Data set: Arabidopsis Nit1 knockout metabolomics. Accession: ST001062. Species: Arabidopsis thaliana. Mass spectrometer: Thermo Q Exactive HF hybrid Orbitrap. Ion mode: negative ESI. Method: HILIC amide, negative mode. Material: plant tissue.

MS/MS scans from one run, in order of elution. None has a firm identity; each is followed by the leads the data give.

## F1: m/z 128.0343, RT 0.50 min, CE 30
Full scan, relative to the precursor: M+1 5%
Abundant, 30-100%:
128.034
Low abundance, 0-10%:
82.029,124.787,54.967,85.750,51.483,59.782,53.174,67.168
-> Ion formula probably C5H6NO3-. This scan alone may not settle the call.

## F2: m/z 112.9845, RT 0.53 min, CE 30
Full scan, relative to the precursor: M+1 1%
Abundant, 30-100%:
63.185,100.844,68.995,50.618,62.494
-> Ion formula C2F3O2-; adduct and structure open. This scan alone may not settle the call. Much of the strong signal is not assigned to this ion.

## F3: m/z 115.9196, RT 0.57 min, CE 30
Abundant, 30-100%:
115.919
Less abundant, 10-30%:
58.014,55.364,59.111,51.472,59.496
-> Reads as inorganic or metal-containing ion. This scan alone may not settle the call.

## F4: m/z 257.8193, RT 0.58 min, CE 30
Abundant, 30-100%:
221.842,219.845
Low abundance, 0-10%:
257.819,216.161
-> Reads as inorganic or metal-containing ion. This scan alone may not settle the call.

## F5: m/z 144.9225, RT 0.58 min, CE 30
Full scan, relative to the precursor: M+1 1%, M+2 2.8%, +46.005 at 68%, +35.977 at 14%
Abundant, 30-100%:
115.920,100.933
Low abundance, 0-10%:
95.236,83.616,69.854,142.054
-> Reads as inorganic or metal-containing ion. This scan alone may not settle the call.

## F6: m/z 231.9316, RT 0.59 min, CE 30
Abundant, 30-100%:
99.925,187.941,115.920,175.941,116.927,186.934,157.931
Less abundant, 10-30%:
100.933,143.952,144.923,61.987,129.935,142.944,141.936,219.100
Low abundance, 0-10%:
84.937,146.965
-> Reads as inorganic or metal-containing ion.

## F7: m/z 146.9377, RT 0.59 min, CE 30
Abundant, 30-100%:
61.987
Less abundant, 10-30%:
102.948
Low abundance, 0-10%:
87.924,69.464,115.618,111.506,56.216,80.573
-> Reads as inorganic or metal-containing ion. This scan alone may not settle the call. The spectrum may be mixed.

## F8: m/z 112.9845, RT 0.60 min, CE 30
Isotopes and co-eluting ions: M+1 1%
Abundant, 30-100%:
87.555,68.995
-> Ion formula C2F3O2-; adduct and structure open. This scan alone may not settle the call. Much of the strong signal is not assigned to this ion.

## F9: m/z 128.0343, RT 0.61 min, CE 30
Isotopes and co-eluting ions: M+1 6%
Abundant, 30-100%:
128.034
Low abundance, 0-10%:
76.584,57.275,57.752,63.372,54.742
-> Ion formula probably C5H6NO3-. This scan alone may not settle the call.

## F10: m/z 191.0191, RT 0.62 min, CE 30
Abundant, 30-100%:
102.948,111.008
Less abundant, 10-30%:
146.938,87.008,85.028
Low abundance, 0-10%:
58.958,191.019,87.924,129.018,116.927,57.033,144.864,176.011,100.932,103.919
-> Ion formula C6H7O7-; adduct and structure open. Much of the strong signal is not assigned to this ion. The spectrum may be mixed.

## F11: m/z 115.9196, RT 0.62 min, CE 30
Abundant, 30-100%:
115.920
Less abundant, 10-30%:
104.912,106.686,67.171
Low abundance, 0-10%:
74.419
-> Reads as inorganic or metal-containing ion. This scan alone may not settle the call.

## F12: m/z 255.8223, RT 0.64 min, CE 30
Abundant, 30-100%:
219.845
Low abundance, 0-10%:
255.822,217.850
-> Reads as inorganic or metal-containing ion. This scan alone may not settle the call.

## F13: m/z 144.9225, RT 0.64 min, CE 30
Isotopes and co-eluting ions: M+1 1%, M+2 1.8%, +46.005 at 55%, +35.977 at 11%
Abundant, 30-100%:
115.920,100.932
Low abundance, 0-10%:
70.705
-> Reads as inorganic or metal-containing ion.

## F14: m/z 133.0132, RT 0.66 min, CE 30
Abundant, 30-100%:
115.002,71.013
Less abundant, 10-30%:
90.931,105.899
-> Ion formula probably C4H5O5-. The spectrum may be mixed.
Peaks: 115.002: C4H3O4- (loss of H2O); 71.013: C3H3O2- (loss of CH2O3)

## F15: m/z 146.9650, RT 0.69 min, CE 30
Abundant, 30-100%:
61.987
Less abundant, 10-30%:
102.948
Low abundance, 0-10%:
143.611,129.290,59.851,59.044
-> Reads as inorganic or metal-containing ion. This scan alone may not settle the call.

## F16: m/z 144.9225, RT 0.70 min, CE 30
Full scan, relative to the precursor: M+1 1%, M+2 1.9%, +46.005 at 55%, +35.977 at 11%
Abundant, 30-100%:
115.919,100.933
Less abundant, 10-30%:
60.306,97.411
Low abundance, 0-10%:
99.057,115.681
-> Reads as inorganic or metal-containing ion. This scan alone may not settle the call.

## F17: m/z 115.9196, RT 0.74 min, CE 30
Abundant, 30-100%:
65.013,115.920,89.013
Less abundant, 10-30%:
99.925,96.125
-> Reads as inorganic or metal-containing ion. This scan alone may not settle the call.

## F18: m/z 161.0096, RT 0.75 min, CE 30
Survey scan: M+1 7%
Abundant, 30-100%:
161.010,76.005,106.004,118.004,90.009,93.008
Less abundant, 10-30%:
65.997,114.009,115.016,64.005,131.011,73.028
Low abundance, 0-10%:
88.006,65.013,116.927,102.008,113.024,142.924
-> Mass differences fit HNCO to 118.004. By mass alone: 113.024 C5H5O3-, 73.028 C3H5O2-.

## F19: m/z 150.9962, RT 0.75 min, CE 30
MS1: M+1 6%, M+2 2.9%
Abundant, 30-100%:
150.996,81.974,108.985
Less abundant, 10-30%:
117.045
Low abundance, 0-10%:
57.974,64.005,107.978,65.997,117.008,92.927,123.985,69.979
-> Reads as inorganic or metal-containing ion.
